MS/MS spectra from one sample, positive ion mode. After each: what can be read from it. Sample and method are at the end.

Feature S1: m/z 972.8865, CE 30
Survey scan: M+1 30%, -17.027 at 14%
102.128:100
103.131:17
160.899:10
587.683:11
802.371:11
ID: Best ion formula, uncertain: C62H116NO6+. The selected precursor is its M+2 isotope peak. Observed at 1255 s.

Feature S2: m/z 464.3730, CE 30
55.026:13
74.096:100 "C4H12N+"
88.112:65 "C5H14N+"
102.128:33 "C6H16N+"
301.866:15
ID: Best ion formula, uncertain: C28H50NO4+. Observed at 1254 s.

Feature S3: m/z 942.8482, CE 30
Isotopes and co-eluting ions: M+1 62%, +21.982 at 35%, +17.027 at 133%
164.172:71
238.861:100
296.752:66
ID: Best ion formula, uncertain: C60H112NO6+. Much of the strong signal is not assigned to this ion. Observed at 1255 s.

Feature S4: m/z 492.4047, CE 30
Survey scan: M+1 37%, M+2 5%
88.112:7 "C5H14N+"
102.127:100 "C6H16N+"
103.131:4
ID: Best ion formula, uncertain: C30H54NO4+. Observed at 1252 s.

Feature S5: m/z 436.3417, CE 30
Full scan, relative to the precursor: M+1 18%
88.112:30
102.127:28
119.945:25
149.024:100 "C8H5O3+"
ID: Best ion formula, uncertain: C26H46NO4+. This scan alone may not settle the call. Observed at 1255 s.

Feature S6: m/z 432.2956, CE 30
88.112:100 "C5H14N+"
102.128:32 "C6H16N+"
163.826:13
259.149:13
ID: Best ion formula, uncertain: C22H42NO7+. This scan alone may not settle the call. The spectrum may be mixed. Observed at 1251 s.

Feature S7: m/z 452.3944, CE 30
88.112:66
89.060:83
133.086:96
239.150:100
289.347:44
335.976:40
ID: Best ion formula, uncertain: C24H54NO6+. Class: Organooxygen compounds. Observed at 1252 s.

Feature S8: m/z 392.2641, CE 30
57.070:15 "C4H9+"
71.085:16 "C5H11+"
88.112:15 "C5H14N+"
99.855:4
134.936:3
142.020:3
149.023:100 "C8H5O3+"
150.026:55
167.034:11 "C8H7O4+"
168.038:5
268.875:4
ID: Best ion formula, uncertain: C19H38NO7+. This ion alone may not settle the call. Observed at 1251 s.

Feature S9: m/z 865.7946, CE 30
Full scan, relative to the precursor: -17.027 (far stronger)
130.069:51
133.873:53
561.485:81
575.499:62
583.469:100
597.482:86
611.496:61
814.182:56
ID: Ion formula C53H105N2O6+; adduct and structure open. This ion alone may not settle the call. Observed at 1254 s.

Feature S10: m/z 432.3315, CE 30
78.990:19
88.112:100 "C5H14N+"
102.127:47 "C6H16N+"
110.974:18
184.069:19
ID: Best ion formula, uncertain: C23H46NO6+. This ion alone may not settle the call. Observed at 1253 s.

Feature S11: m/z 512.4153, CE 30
88.112:80
89.059:58 "C4H9O2+"
102.127:35
133.086:100 "C6H13O3+"
ID: Best ion formula, uncertain: C26H58NO8+. Class: Organooxygen compounds. Observed at 1253 s.

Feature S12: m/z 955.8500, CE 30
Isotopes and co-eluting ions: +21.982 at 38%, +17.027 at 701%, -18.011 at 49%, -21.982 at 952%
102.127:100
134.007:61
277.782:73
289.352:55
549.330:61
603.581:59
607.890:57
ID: Best ion formula, uncertain: C61H112NO6+. The selected precursor is its M+1 isotope peak. Observed at 1255 s.

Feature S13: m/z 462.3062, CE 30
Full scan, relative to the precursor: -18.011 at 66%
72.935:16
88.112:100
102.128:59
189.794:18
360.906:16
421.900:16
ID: By mass alone: 102.128 C6H16N+, 88.112 C5H14N+. Candidate ion formulas, none certain: C23H44NO8+ (score 0.35, explains 52%). Observed at 1253 s.

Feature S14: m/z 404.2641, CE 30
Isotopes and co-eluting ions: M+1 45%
88.112:100 "C5H14N+"
102.128:63 "C6H16N+"
155.926:23
163.204:23
318.088:24
ID: Best ion formula, uncertain: C20H38NO7+. This scan alone may not settle the call. Observed at 1254 s.

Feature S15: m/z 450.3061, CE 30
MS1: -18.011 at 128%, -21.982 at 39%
88.112:100 "C5H14N+"
101.893:16
125.926:17
299.272:16
ID: Best ion formula, uncertain: C22H44NO8+. This ion alone may not settle the call. Observed at 1251 s.

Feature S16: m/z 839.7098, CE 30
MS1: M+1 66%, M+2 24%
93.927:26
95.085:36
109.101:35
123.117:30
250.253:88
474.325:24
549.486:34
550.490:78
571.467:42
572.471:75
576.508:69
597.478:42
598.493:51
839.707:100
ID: Ion formula C52H96NaO6+; adduct and structure open. This ion alone may not settle the call. Observed at 1254 s.

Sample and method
Species: Caenorhabditis elegans
MS platform: Thermo Orbitrap ID-X Tribrid
Medium: NGM plates with OP50, 51 mM NaCl
Material: whole worms (day 1 adults)
Genotype: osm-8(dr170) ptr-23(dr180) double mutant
Time: day 1 adult
Method: positive mode lipidomics, C18
Sample: sample source: C.Elegans tissue
Data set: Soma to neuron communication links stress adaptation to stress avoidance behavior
